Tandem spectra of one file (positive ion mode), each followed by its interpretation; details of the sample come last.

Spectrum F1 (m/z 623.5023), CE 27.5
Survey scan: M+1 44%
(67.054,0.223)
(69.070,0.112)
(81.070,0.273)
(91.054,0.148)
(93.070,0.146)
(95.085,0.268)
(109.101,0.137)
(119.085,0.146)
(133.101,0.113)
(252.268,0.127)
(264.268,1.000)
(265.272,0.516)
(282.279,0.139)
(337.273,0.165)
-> The ion is C41H67O4+. Likely class: Glycerolipids. A better scan would help confirm this. Eluted at 22.7 min.
Peak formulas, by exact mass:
  337.273: C21H37O3+
  133.101: C10H13+
  119.085: C9H11+
  109.101: C8H13+
  95.085: C7H11+
  93.070: C7H9+
  91.054: C7H7+
  81.070: C6H9+
  69.070: C5H9+
  67.054: C5H7+

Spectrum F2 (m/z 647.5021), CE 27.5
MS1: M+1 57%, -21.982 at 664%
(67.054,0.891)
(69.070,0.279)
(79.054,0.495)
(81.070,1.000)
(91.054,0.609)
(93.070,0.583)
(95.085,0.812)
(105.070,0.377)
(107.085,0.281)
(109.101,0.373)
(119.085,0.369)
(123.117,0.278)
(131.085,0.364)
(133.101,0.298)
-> Ion formula probably C41H68NaO4+. Another ion of the same compound would help confirm this. Eluted at 22.7 min.
Peak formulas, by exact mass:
  133.101: C10H13+
  131.085: C10H11+
  123.117: C9H15+
  119.085: C9H11+
  109.101: C8H13+
  107.085: C8H11+
  105.070: C8H9+
  95.085: C7H11+
  93.070: C7H9+
  91.054: C7H7+
  81.070: C6H9+
  79.054: C6H7+
  69.070: C5H9+
  67.054: C5H7+

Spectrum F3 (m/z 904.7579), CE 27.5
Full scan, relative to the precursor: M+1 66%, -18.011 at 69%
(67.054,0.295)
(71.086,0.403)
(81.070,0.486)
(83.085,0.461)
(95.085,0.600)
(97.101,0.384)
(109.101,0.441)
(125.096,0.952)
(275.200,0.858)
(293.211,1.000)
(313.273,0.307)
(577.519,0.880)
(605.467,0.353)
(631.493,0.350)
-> Ion C55H102NO8+, likely [M+NH4]+ of C55H98O8; structure open. Likely class: Glycerolipids. A better scan would help confirm this. Eluted at 22.7 min.
Peak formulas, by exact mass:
  631.493: C39H67O6+
  577.519: C37H69O4+
  313.273: C19H37O3+
  293.211: C18H29O3+
  275.200: C18H27O2+
  125.096: C8H13O+
  109.101: C8H13+
  97.101: C7H13+
  95.085: C7H11+
  83.085: C6H11+
  81.070: C6H9+
  71.086: C5H11+
  67.054: C5H7+

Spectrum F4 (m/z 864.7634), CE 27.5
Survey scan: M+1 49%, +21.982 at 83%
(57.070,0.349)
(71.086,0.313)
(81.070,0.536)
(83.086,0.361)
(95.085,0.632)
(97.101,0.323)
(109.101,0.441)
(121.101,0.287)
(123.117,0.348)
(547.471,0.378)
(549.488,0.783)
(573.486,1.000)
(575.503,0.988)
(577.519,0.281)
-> The ion is C53H102NO7+. Likely class: Glycerolipids. Eluted at 22.7 min.
Peak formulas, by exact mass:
  577.519: C37H69O4+
  575.503: C37H67O4+
  549.488: C35H65O4+
  547.471: C35H63O4+
  123.117: C9H15+
  121.101: C9H13+
  109.101: C8H13+
  97.101: C7H13+
  95.085: C7H11+
  83.086: C6H11+
  81.070: C6H9+
  71.086: C5H11+
  57.070: C4H9+

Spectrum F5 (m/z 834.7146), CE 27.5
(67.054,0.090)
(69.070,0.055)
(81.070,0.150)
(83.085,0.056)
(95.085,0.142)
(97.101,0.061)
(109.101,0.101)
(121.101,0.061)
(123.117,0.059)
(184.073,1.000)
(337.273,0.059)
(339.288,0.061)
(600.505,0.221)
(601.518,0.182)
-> Fragments with one fitting formula: 123.117 C9H15+, 121.101 C9H13+, 109.101 C8H13+, 97.101 C7H13+, 95.085 C7H11+, 83.085 C6H11+, 81.070 C6H9+, 69.070 C5H9+, 67.054 C5H7+. The spectrum may be mixed. Eluted at 22.7 min.

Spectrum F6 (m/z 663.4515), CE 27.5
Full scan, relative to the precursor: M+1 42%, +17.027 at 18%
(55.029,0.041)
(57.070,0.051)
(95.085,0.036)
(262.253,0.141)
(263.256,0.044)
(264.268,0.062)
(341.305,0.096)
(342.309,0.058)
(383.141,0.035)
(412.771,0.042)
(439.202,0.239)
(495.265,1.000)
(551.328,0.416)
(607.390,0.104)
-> Likely Tris(2,4-di-tert-butylphenyl)phosphate, CC(C)(C)c1ccc(OP(=O)(Oc2ccc(C(C)(C)C)cc2C(C)(C)C)Oc2ccc(C(C)(C)C)cc2C(C)(C)C)c(C(C)(C)C)c1 or a close isomer (C42H63O4P, [M+H]+). Likely class: Organic phosphoric acids and derivatives. Eluted at 22.7 min.
Possible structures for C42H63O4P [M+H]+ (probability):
  Tris(2,4-di-tert-butylphenyl)phosphate, CC(C)(C)c1ccc(OP(=O)(Oc2ccc(C(C)(C)C)cc2C(C)(C)C)Oc2ccc(C(C)(C)C)cc2C(C)(C)C)c(C(C)(C)C)c1: 38%
  tris(3,5-ditert-butylphenyl) phosphate, CC(C)(C)c1cc(OP(=O)(Oc2cc(C(C)(C)C)cc(C(C)(C)C)c2)Oc2cc(C(C)(C)C)cc(C(C)(C)C)c2)cc(C(C)(C)C)c1: 4%
  none of these: 58%
Peak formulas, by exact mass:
  607.390: C38H56O4P+ (loss of C4H8)
  551.328: C34H48O4P+
  495.265: C30H40O4P+
  439.202: C26H32O4P+
  57.070: C4H9+

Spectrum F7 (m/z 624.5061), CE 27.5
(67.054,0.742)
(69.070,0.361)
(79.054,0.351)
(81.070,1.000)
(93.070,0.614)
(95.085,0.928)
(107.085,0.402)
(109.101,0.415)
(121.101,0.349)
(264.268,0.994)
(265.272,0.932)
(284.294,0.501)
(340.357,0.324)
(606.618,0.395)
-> Ion formula probably C41H67O4+. Eluted at 22.7 min.

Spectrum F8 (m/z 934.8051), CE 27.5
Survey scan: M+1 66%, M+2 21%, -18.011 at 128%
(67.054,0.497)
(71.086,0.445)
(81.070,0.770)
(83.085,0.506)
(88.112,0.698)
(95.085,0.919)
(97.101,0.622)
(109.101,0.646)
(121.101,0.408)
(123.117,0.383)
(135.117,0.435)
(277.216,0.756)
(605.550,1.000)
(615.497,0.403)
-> Fragments with one fitting formula: 135.117 C10H15+, 123.117 C9H15+, 121.101 C9H13+, 109.101 C8H13+, 97.101 C7H13+, 95.085 C7H11+, 88.112 C5H14N+, 83.085 C6H11+, 81.070 C6H9+, 71.086 C5H11+, 67.054 C5H7+. Eluted at 22.7 min.

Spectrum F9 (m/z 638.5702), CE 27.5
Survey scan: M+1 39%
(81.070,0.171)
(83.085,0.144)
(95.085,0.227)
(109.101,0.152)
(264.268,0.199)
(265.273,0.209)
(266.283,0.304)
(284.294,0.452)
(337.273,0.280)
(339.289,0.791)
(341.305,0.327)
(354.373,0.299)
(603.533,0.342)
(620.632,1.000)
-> Ion formula probably C39H76NO5+. Likely class: Glycerolipids. Eluted at 22.8 min.
Peak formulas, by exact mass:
  603.533: C39H71O4+ (loss of H2O + NH3)
  354.373: C23H48NO+
  341.305: C21H41O3+
  339.289: C21H39O3+
  337.273: C21H37O3+
  284.294: C18H38NO+
  266.283: C18H36N+
  264.268: C18H34N+
  109.101: C8H13+
  95.085: C7H11+
  83.085: C6H11+
  81.070: C6H9+

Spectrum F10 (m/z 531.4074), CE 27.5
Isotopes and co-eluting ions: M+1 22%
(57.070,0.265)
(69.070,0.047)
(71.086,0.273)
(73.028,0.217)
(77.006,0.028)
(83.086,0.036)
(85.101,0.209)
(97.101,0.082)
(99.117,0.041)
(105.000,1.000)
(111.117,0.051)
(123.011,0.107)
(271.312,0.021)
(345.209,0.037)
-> Likely CCCCCCCCCCCCOC(=O)CCSCCC(=O)OCCCCCCC(O)CCCCC or a close isomer (C30H58O5S, [M+H]+). Likely class: Carboxylic acids and derivatives. Eluted at 22.8 min.
Possible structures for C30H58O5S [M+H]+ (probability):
  Didodecyl 3,3'-sulphinylbispropionate, CCCCCCCCCCCCOC(=O)CC[S+]([O-])CCC(=O)OCCCCCCCCCCCC: 30%
  CCCCCCCCCCCCOC(=O)CCSCCC(=O)OCCCCCCC(O)CCCCC: 5%
  CCCCCCCCCCCCOC(=O)CCSCC(O)C(=O)OCCCCCCCCCCCC: 4%
  CC(C)CCCCCCCCCOC(=O)CC[S+]([O-])CCC(=O)OCCCCCCCCCC(C)C (in silico): 3%
  CCCCCCCCCCCCOC(=O)CCSCCC(=O)OCCCCCCCCCCCCO (in silico): 3%
  none of these: 55%
Peak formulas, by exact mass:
  123.011: C3H7O3S+
  111.117: C8H15+
  105.000: C3H5O2S+
  99.117: C7H15+
  97.101: C7H13+
  85.101: C6H13+
  73.028: C3H5O2+
  71.086: C5H11+
  69.070: C5H9+
  57.070: C4H9+

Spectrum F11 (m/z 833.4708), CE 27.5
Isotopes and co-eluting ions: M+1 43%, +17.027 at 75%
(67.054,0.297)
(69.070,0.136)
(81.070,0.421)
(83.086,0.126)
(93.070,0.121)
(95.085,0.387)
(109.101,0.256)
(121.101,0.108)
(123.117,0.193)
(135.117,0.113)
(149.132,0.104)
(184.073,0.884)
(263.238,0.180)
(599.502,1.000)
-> Fragments with one fitting formula: 149.132 C11H17+, 135.117 C10H15+, 123.117 C9H15+, 121.101 C9H13+, 109.101 C8H13+, 95.085 C7H11+, 93.070 C7H9+, 83.086 C6H11+, 81.070 C6H9+, 69.070 C5H9+, 67.054 C5H7+. Eluted at 22.8 min.

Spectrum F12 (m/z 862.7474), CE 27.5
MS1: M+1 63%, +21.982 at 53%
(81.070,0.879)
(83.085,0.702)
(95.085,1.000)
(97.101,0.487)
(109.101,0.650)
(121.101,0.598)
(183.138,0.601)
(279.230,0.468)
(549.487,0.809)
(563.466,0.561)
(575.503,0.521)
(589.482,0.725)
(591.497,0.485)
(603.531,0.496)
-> Ion formula probably C53H100NO7+. Eluted at 22.8 min.
Peak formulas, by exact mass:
  591.497: C37H67O5+
  589.482: C37H65O5+
  575.503: C37H67O4+
  563.466: C35H63O5+
  549.487: C35H65O4+
  183.138: C11H19O2+
  121.101: C9H13+
  109.101: C8H13+
  97.101: C7H13+
  95.085: C7H11+
  83.085: C6H11+
  81.070: C6H9+

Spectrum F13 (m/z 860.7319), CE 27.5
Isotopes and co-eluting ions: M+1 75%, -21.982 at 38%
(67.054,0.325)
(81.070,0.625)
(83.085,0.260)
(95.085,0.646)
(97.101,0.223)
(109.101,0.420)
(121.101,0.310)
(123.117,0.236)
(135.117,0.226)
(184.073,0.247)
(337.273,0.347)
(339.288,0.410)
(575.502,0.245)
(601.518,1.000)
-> Ion formula probably C51H99NNaO7+. Another ion of the same compound would help confirm this. Eluted at 22.8 min.
Peak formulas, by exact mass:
  339.288: C21H39O3+
  337.273: C21H37O3+
  135.117: C10H15+
  123.117: C9H15+
  121.101: C9H13+
  109.101: C8H13+
  97.101: C7H13+
  95.085: C7H11+
  83.085: C6H11+
  81.070: C6H9+
  67.054: C5H7+

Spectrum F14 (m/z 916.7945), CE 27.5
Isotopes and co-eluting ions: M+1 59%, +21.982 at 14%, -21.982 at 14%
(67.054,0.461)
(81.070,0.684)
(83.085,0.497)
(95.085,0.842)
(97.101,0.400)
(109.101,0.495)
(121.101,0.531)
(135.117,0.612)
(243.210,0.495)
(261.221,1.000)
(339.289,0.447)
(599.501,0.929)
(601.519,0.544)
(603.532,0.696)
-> Ion formula probably C57H106NO7+. Eluted at 22.8 min.
Peak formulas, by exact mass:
  603.532: C39H71O4+
  601.519: C39H69O4+
  599.501: C39H67O4+
  339.289: C21H39O3+
  261.221: C18H29O+
  243.210: C18H27+
  135.117: C10H15+
  121.101: C9H13+
  109.101: C8H13+
  97.101: C7H13+
  95.085: C7H11+
  83.085: C6H11+
  81.070: C6H9+
  67.054: C5H7+

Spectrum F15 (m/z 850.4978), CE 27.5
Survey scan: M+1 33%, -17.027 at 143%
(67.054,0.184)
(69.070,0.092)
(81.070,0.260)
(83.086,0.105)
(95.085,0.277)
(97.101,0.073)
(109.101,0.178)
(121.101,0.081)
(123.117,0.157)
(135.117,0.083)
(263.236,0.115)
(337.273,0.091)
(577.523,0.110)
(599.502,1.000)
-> Fragments with one fitting formula: 135.117 C10H15+, 123.117 C9H15+, 121.101 C9H13+, 109.101 C8H13+, 97.101 C7H13+, 95.085 C7H11+, 83.086 C6H11+, 81.070 C6H9+, 69.070 C5H9+, 67.054 C5H7+. Eluted at 22.8 min.

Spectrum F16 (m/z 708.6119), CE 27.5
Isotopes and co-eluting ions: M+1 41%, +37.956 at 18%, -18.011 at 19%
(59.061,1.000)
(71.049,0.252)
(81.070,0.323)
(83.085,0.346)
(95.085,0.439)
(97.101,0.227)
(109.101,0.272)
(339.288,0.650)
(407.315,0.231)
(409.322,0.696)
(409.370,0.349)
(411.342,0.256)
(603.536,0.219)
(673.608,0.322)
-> The ion is C43H82NO6+. Likely class: Glycerolipids. A better scan would help confirm this. Eluted at 22.9 min.
Peak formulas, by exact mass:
  603.536: C39H71O4+
  407.315: C25H43O4+
  339.288: C21H39O3+
  109.101: C8H13+
  97.101: C7H13+
  95.085: C7H11+
  83.085: C6H11+
  81.070: C6H9+
  71.049: C4H7O+

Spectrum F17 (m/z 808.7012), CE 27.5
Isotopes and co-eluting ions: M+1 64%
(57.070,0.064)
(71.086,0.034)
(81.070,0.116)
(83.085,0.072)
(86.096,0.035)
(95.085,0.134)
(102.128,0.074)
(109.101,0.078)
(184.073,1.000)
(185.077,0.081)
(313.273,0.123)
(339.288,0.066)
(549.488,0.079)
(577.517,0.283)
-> Fragments with one fitting formula: 109.101 C8H13+, 102.128 C6H16N+, 95.085 C7H11+, 83.085 C6H11+, 81.070 C6H9+, 57.070 C4H9+. Eluted at 22.9 min.

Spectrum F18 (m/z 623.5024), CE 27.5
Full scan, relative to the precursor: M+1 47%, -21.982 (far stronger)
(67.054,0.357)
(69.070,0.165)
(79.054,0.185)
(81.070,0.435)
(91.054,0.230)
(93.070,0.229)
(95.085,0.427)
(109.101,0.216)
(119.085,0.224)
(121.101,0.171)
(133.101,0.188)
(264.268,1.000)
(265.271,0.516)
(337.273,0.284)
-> The ion is C41H67O4+. Likely class: Glycerolipids. A better scan would help confirm this. Eluted at 22.9 min.
Peak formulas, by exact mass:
  337.273: C21H37O3+
  133.101: C10H13+
  121.101: C9H13+
  119.085: C9H11+
  109.101: C8H13+
  95.085: C7H11+
  93.070: C7H9+
  91.054: C7H7+
  81.070: C6H9+
  79.054: C6H7+
  69.070: C5H9+
  67.054: C5H7+

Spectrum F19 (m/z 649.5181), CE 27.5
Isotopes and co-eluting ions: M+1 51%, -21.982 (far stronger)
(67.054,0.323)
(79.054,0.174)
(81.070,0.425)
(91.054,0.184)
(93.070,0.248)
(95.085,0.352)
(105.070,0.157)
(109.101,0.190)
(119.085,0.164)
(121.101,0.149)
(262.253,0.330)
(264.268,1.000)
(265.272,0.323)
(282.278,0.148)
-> Ion formula probably C41H70NaO4+. Another ion of the same compound would help confirm this. Eluted at 22.9 min.
Peak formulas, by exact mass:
  121.101: C9H13+
  119.085: C9H11+
  109.101: C8H13+
  105.070: C8H9+
  95.085: C7H11+
  93.070: C7H9+
  91.054: C7H7+
  81.070: C6H9+
  79.054: C6H7+
  67.054: C5H7+

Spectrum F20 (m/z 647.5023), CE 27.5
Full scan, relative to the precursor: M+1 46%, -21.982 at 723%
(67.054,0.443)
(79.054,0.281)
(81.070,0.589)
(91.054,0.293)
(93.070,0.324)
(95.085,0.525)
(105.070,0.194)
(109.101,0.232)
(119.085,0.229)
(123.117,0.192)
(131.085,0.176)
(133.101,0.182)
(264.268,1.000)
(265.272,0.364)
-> Ion formula probably C43H67O4+. A better scan would help confirm this. Eluted at 22.9 min.
Peak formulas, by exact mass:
  133.101: C10H13+
  131.085: C10H11+
  123.117: C9H15+
  119.085: C9H11+
  109.101: C8H13+
  105.070: C8H9+
  95.085: C7H11+
  93.070: C7H9+
  91.054: C7H7+
  81.070: C6H9+
  79.054: C6H7+
  67.054: C5H7+

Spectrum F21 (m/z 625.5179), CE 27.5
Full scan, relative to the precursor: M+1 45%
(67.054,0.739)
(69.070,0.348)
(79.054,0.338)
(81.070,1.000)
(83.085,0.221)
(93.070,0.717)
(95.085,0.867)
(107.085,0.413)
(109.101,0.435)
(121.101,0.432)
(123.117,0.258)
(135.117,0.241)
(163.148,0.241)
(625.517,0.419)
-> Ion C41H69O4+, likely [M+H-H2O]+ of C41H70O5; structure open. Likely class: Glycerolipids. Eluted at 22.9 min.
Peak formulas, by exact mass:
  625.517: precursor
  163.148: C12H19+
  135.117: C10H15+
  123.117: C9H15+
  121.101: C9H13+
  109.101: C8H13+
  107.085: C8H11+
  95.085: C7H11+
  93.070: C7H9+
  83.085: C6H11+
  81.070: C6H9+
  79.054: C6H7+
  69.070: C5H9+
  67.054: C5H7+

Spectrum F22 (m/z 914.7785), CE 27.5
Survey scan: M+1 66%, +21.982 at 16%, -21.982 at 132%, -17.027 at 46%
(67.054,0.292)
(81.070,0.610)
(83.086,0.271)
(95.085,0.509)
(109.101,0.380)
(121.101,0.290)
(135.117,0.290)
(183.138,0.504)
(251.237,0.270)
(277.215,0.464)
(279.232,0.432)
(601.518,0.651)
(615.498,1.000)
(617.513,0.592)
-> Ion formula probably C57H104NO7+. Eluted at 22.9 min.
Peak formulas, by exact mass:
  617.513: C39H69O5+
  615.498: C39H67O5+
  601.518: C39H69O4+
  279.232: C18H31O2+
  277.215: C18H29O2+
  251.237: C17H31O+
  183.138: C11H19O2+
  135.117: C10H15+
  121.101: C9H13+
  109.101: C8H13+
  95.085: C7H11+
  83.086: C6H11+
  81.070: C6H9+
  67.054: C5H7+

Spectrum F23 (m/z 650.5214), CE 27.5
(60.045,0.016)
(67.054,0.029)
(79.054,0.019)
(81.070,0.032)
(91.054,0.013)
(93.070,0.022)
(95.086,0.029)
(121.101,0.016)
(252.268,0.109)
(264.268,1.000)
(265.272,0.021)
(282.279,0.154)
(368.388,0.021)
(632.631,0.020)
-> Ion formula probably C43H69O4+. The selected precursor is its M+1 isotope peak. The spectrum may be mixed. Eluted at 22.9 min.

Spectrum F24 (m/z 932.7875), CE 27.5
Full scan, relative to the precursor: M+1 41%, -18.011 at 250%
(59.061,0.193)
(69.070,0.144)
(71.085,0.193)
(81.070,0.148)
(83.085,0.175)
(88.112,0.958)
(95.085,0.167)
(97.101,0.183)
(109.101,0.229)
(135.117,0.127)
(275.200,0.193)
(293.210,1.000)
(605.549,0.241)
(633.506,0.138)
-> Ion formula probably C57H106NO8+. Eluted at 22.9 min.
Peak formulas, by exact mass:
  633.506: C39H69O6+
  605.549: C39H73O4+
  293.210: C18H29O3+
  275.200: C18H27O2+
  135.117: C10H15+
  109.101: C8H13+
  97.101: C7H13+
  95.085: C7H11+
  83.085: C6H11+
  81.070: C6H9+
  71.085: C5H11+
  69.070: C5H9+

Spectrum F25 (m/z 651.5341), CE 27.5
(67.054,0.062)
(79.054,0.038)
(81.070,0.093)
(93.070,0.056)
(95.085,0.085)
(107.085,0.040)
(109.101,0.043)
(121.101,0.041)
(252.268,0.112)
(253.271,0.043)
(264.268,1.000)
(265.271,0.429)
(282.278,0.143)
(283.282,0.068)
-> Fragments with one fitting formula: 95.085 C7H11+, 93.070 C7H9+, 81.070 C6H9+, 67.054 C5H7+. The spectrum may be mixed. Eluted at 22.9 min.

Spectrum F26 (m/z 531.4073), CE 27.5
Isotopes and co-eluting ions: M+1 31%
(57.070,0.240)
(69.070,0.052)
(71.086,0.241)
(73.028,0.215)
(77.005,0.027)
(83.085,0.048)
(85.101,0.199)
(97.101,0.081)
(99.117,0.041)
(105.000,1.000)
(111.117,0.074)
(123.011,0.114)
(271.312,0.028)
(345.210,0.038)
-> Likely CCCCCCCCCCCCOC(=O)CCSCCC(=O)OCCCCCCC(O)CCCCC or a close isomer (C30H58O5S, [M+H]+). Likely class: Carboxylic acids and derivatives. Eluted at 23.0 min.
Possible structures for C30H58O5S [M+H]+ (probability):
  Didodecyl 3,3'-sulphinylbispropionate, CCCCCCCCCCCCOC(=O)CC[S+]([O-])CCC(=O)OCCCCCCCCCCCC: 30%
  CCCCCCCCCCCCOC(=O)CCSCCC(=O)OCCCCCCC(O)CCCCC: 5%
  CCCCCCCCCCCCOC(=O)CCSCC(O)C(=O)OCCCCCCCCCCCC: 4%
  CC(C)CCCCCCCCCOC(=O)CC[S+]([O-])CCC(=O)OCCCCCCCCCC(C)C (in silico): 3%
  CCCCCCCCCCCCOC(=O)CCSCCC(=O)OCCCCCCCCCCCCO (in silico): 3%
  none of these: 55%
Peak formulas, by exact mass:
  123.011: C3H7O3S+
  111.117: C8H15+
  105.000: C3H5O2S+
  99.117: C7H15+
  97.101: C7H13+
  85.101: C6H13+
  83.085: C6H11+
  73.028: C3H5O2+
  71.086: C5H11+
  69.070: C5H9+
  57.070: C4H9+

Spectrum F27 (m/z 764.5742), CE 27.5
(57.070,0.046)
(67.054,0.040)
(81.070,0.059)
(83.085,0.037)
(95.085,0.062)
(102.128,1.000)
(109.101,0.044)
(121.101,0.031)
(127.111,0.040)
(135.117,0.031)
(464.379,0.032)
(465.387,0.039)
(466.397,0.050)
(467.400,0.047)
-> Fragments with one fitting formula: 102.128 C6H16N+, 95.085 C7H11+, 81.070 C6H9+. The spectrum may be mixed. Eluted at 23.0 min.

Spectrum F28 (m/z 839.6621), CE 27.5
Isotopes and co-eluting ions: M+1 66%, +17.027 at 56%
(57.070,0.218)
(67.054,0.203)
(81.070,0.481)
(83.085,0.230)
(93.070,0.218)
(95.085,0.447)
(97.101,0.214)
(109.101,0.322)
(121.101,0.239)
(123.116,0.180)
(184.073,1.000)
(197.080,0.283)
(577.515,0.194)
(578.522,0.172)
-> Fragments with one fitting formula: 123.116 C9H15+, 121.101 C9H13+, 109.101 C8H13+, 97.101 C7H13+, 95.085 C7H11+, 93.070 C7H9+, 83.085 C6H11+, 81.070 C6H9+, 67.054 C5H7+, 57.070 C4H9+. Eluted at 23.0 min.

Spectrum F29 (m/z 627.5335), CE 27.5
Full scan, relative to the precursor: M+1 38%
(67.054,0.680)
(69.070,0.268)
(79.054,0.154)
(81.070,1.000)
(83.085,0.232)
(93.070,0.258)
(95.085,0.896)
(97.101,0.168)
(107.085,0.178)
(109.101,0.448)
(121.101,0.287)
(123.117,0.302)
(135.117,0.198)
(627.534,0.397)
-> Ion C41H71O4+, likely [M+H-H2O]+ of C41H72O5; structure open. Likely class: Glycerolipids. Eluted at 23.1 min.
Peak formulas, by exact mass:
  627.534: precursor
  135.117: C10H15+
  123.117: C9H15+
  121.101: C9H13+
  109.101: C8H13+
  107.085: C8H11+
  97.101: C7H13+
  95.085: C7H11+
  93.070: C7H9+
  83.085: C6H11+
  81.070: C6H9+
  79.054: C6H7+
  69.070: C5H9+
  67.054: C5H7+

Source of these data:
Mass spectrometer: Thermo Q Exactive Orbitrap
Study design: Heart lipidomics of wild type and CHCHD10 S55L heterozygous knock-in mice fed a control or high fat diet from in utero until 75 days. The study tests how high fat diet alters the heart lipid profile in mutant versus wild type mice.
Run type: pooled QC
Method: positive mode
This injection: sample source: Heart; treatment: High Fat Diet; chromatography: Reversed phase; Imtakt Cadenza CD-C18 (150 x 2.1mm, 3um)
Data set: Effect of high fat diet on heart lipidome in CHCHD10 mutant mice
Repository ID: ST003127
